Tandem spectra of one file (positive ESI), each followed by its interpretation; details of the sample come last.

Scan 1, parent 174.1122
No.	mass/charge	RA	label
1	56.9650	1
2	67.0543	3
3	69.0699	3
4	86.0963	100	C5H12N+
5	87.0995	3
6	109.1010	4
7	125.0231	2
8	128.1068	65	C7H14NO+
9	129.1102	3
10	132.1017	24	C6H14NO2+
11	156.1014	1
Annotation: Tentatively N-acetyl-l-leucine, CC(=O)NC(CC(C)C)C(=O)O or a related isomer (C8H15NO3, [M+H]+). Likely class: Carboxylic acids and derivatives. RT 2.2 min.
Structure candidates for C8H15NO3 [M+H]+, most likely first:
  N-acetyl-l-leucine, CC(=O)NC(CC(C)C)C(=O)O, p=64%
  N-Acetyl-allo-isoleucine, CCC(C)C(NC(C)=O)C(=O)O, p=6%
  N-acetyl-d-norleucine, CCCCC(NC(C)=O)C(=O)O, p=6%
  something else, p=24%

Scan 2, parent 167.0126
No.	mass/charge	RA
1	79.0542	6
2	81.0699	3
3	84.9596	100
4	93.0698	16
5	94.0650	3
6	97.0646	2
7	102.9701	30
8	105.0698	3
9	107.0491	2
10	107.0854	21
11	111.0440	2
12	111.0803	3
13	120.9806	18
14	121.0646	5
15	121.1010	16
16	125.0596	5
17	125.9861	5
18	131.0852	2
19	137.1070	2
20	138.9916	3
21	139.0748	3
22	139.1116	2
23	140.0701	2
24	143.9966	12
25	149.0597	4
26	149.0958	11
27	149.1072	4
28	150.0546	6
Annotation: Likely calcium adduct ion: CaC5H7N2O2+. This scan alone may not settle the call. RT 2.3 min.

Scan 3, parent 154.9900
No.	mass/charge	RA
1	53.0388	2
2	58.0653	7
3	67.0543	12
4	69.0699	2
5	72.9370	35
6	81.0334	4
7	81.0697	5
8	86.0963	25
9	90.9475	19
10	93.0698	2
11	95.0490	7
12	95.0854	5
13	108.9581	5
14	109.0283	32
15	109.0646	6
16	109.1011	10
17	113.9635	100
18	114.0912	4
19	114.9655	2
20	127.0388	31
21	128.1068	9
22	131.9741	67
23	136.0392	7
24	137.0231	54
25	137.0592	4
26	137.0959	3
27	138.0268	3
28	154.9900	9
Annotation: Likely iron adduct ion: FeC4H7N2O+. RT 2.3 min.

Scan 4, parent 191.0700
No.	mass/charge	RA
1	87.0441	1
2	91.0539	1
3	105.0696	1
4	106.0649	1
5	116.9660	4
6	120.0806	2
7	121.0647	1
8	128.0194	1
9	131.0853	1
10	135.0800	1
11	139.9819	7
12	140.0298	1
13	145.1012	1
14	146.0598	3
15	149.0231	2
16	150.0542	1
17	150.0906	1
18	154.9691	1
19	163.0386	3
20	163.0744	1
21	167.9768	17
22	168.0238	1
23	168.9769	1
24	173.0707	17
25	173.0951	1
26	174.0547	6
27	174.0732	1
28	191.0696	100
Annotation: Likely calcium adduct ion: CaC5H15N2O3+. RT 2.3 min.

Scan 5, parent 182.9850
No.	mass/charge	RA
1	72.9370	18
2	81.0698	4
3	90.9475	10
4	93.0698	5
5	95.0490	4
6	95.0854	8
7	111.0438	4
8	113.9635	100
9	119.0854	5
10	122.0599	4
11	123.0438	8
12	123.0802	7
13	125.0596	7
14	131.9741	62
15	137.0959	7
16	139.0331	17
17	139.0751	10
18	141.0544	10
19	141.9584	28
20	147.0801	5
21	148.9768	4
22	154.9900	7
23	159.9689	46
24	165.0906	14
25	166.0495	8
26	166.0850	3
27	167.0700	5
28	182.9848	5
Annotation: Likely iron adduct ion: FeC5H7N2O2+. This scan alone may not settle the call. RT 2.3 min.

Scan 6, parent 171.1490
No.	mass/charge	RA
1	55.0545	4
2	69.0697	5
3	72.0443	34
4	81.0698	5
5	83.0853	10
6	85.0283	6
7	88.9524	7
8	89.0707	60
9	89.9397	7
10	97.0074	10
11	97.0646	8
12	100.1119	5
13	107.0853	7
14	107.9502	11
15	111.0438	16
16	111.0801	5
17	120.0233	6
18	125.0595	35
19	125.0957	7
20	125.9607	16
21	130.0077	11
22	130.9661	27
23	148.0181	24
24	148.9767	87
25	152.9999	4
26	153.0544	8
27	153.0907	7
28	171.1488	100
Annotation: Best ion formula, uncertain: C9H19N2O+. Some main peaks are unassigned, so the spectrum may be mixed. RT 2.3 min.

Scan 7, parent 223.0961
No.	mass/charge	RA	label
1	58.0653	6
2	111.0439	34	C6H7O2+
3	113.9635	16
4	119.0489	6	C8H7O+
5	119.0853	6	C9H11+
6	121.0646	9	C8H9O+
7	131.9740	9
8	135.0800	6	C9H11O+
9	141.9583	16
10	145.0644	10	C10H9O+
11	147.0437	6	C9H7O2+
12	147.0802	6	C10H11O+
13	149.0230	10	C8H5O3+
14	153.0909	6	C9H13O2+
15	155.9746	6
16	159.9688	28
17	163.0748	7	C10H11O2+
18	164.0700	9
19	173.0594	5	C11H9O2+
20	177.0905	7	C11H13O2+
21	178.1220	6
22	181.0855	100	C10H13O3+
23	191.0698	7	C11H11O3+
24	200.9721	8
25	204.0653	11
26	205.0854	13	C12H13O3+
27	205.1207	5
28	223.0953	98	C12H15O4+ precursor
Annotation: Ion C12H15O4+, likely [M+H]+ of C12H14O4; structure open. RT 2.4 min.

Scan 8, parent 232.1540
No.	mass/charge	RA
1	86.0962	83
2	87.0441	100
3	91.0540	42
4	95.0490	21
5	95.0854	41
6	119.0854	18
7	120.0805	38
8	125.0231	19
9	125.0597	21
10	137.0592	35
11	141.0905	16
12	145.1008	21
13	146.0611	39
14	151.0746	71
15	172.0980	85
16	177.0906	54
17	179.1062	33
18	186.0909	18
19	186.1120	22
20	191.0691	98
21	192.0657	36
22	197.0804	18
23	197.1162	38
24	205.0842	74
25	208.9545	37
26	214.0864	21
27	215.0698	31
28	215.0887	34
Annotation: Best ion formula, uncertain: C11H22NO4+. RT 2.4 min.

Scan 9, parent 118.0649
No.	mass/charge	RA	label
1	53.0389	5	C4H5+
2	55.0545	2
3	57.0335	1
4	57.0700	6
5	58.0652	7
6	58.0734	2
7	59.0730	8
8	60.0446	17
9	65.0390	1
10	72.0444	2
11	72.0807	23
12	76.9326	2
13	91.0541	100	C7H7+
14	95.0490	14
15	100.0756	5
16	100.1119	6
17	101.0596	1
18	105.0446	2
19	115.0544	2
20	118.0649	68	C8H8N+ precursor
Annotation: Best ion formula, uncertain: C8H8N+. This scan alone may not settle the call. RT 2.4 min.

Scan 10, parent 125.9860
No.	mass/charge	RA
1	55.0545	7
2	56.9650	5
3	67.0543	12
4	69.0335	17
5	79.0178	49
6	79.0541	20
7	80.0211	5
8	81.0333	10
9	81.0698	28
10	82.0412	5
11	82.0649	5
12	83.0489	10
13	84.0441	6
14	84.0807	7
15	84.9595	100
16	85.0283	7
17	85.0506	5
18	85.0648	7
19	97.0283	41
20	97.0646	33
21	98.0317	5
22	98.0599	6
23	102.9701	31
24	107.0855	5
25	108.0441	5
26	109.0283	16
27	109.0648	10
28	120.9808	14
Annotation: By mass alone: 79.0178 C5H3O+. RT 2.4 min.

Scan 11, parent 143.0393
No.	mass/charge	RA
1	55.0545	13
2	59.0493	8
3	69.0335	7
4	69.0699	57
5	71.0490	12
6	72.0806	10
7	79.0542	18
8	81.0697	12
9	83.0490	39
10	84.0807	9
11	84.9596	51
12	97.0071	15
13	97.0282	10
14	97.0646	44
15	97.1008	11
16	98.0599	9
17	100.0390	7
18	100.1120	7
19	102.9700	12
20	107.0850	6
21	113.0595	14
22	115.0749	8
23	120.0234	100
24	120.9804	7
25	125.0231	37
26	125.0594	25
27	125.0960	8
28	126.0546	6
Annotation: By mass alone: 98.0599 C5H8NO+, 97.0646 C6H9O+, 83.0490 C5H7O+, 81.0697 C6H9+, 79.0542 C6H7+, 71.0490 C4H7O+, 69.0699 C5H9+, 69.0335 C4H5O+, 55.0545 C4H7+. RT 2.4 min.

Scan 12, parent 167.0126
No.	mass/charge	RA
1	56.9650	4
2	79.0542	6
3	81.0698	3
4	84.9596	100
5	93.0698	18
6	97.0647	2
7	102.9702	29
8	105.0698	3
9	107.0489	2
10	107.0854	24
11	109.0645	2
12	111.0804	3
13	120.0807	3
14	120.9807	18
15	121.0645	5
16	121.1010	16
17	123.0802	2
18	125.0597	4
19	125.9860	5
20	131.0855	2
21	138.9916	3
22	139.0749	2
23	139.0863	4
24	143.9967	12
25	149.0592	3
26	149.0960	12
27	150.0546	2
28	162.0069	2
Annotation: Likely calcium adduct ion: CaC5H7N2O2+. RT 2.5 min.

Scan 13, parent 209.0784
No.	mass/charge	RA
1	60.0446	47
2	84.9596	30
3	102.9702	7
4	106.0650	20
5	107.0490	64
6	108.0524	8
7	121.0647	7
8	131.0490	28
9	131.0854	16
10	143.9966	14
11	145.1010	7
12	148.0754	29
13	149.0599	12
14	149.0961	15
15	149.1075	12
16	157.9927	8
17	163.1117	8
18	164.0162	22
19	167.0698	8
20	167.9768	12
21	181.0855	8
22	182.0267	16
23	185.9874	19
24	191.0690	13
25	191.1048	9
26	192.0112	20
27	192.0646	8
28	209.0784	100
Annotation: The ion is C9H14NaO4+. Another ion of the same compound would help confirm this. RT 2.5 min.

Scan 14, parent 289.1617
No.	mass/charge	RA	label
1	90.9765	5
2	113.0595	6	C6H9O2+
3	114.0630	2
4	121.0643	2
5	139.0727	2
6	145.0755	2
7	151.0725	35
8	156.0802	1
9	163.0724	100
10	164.0750	2
11	165.0881	65
12	166.0905	2
13	173.0709	3
14	177.0881	11	C7H9N6+
15	181.0831	16
16	195.0986	96	C7H11N6O+
17	196.1026	5
18	207.0985	6	C8H11N6O+
19	220.9340	2
20	225.1091	37	C8H13N6O2+
21	226.1111	2
22	227.1245	8	C8H15N6O2+
23	239.1247	19	C9H15N6O2+
24	243.0640	1
25	249.1072	2
26	257.1353	13	C9H17N6O3+
27	271.0592	4
Annotation: Best ion formula, uncertain: C10H21N6O4+. Likely class: Organooxygen compounds. RT 2.5 min.

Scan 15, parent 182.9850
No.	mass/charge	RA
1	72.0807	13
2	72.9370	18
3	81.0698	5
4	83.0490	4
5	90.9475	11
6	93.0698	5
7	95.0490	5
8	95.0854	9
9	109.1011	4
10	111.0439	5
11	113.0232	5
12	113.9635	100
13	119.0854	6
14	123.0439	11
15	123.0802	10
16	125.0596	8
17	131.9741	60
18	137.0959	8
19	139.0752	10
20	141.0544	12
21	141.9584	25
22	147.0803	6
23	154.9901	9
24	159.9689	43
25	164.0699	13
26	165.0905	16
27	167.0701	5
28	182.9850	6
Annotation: Likely iron adduct ion: FeC5H7N2O2+. This scan alone may not settle the call. RT 2.5 min.

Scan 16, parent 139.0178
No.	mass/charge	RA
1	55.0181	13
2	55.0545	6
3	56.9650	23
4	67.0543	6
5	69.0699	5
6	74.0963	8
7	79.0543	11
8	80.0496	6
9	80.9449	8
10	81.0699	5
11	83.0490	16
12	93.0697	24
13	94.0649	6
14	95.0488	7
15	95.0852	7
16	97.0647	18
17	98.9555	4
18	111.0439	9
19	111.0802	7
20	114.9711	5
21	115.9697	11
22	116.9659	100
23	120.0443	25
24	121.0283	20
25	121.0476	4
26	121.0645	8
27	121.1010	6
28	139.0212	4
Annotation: By mass alone: 55.0545 C4H7+. RT 2.5 min.

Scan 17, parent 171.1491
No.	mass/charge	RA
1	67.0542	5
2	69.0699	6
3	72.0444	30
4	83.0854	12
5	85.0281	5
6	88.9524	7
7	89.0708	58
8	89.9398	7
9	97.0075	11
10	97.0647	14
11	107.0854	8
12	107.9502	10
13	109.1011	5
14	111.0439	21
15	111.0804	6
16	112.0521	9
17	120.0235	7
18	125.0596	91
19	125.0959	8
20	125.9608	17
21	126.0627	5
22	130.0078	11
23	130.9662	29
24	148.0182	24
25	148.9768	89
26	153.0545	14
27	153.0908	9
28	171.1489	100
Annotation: Best ion formula, uncertain: C9H19N2O+. Some main peaks are unassigned, so the spectrum may be mixed. RT 2.5 min.

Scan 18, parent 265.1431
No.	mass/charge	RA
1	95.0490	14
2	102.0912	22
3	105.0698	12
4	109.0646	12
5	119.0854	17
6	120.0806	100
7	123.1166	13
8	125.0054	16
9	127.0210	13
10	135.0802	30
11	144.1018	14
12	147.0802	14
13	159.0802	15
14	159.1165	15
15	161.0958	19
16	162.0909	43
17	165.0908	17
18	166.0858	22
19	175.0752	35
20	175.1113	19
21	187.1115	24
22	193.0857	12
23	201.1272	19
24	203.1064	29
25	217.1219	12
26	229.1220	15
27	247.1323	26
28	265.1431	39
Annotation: Neutral losses: H2O to 247.1323, 2 H2O to 229.1220, CH2O2 + H2O to 201.1272, C6H10O4 to 119.0854. By mass alone: 159.1165 C12H15+, 144.1018 C7H14NO2+, 135.0802 C9H11O+, 123.1166 C9H15+, 120.0806 C8H10N+, 119.0854 C9H11+, 109.0646 C7H9O+, 105.0698 C8H9+, 102.0912 C5H12NO+, 95.0490 C6H7O+. Commonly read as 120.0806 (phenylalanine immonium), though other structures fit. RT 2.5 min.

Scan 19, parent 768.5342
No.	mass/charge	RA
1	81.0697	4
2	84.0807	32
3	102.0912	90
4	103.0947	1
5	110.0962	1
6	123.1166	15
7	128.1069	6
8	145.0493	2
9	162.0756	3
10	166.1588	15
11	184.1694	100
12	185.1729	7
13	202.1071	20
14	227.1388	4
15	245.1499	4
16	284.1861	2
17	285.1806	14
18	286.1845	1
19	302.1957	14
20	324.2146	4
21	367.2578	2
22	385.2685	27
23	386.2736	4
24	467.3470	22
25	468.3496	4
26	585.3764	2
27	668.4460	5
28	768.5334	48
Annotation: By mass alone: 166.1588 C11H20N+, 128.1069 C7H14NO+, 123.1166 C9H15+, 102.0912 C5H12NO+, 84.0807 C5H10N+. Commonly read as 84.0807 (lysine or pipecolate immonium), though other structures fit. RT 2.5 min.

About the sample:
Organism or sample type: Alternaria
Mass spectrometer: Q Exactive
Run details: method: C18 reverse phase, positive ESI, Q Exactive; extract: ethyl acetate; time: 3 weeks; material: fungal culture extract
Data set: Chemical and Genetic Fungal Diversity
